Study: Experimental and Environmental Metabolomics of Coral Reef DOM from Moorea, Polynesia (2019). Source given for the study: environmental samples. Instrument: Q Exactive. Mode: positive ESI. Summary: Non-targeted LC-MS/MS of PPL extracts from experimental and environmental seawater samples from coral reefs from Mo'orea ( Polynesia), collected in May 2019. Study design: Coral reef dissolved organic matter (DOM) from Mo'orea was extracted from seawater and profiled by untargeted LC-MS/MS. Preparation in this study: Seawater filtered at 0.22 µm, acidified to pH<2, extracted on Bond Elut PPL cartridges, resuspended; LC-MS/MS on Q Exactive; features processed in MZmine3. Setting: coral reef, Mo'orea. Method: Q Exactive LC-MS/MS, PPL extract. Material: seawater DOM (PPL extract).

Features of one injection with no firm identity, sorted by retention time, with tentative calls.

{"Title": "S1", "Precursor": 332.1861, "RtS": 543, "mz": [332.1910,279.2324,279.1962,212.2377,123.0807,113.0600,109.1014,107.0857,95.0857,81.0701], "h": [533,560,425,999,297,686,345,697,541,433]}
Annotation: Low-mass fragments fit 113.0600 C6H9O2+, 107.0857 C8H11+, 95.0857 C7H11+. Formula: undetermined. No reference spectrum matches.

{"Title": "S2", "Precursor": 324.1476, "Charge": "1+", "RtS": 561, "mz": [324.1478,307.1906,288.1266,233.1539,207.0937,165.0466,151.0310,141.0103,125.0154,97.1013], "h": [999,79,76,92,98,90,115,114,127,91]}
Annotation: Mass differences fit 2 H2O to 288.1266. Fragments: 151.0310 C9H8Cl+, 125.0154 C7H6Cl+. Likely formula C16H22ClN3O2 ([M+H]+, ion C16H23ClN3O2+). Confidence 0.78.
Structure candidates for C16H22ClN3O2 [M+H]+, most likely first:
CC(C)(CO)C(O)(CCc1ccc(Cl)cc1)Cn1cncn1: 0.19
other: 0.81

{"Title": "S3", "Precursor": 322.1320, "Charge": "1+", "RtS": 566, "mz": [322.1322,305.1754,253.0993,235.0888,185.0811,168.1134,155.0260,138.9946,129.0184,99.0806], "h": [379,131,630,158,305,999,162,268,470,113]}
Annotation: Assigned ions: 253.0993 C14H18ClO2+, 168.1134 C8H14N3O+, 155.0260 C8H8ClO+, 138.9946 C7H4ClO+. Likely formula C16H20ClN3O2 ([M+H]+, ion C16H21ClN3O2+). Confidence 0.81.
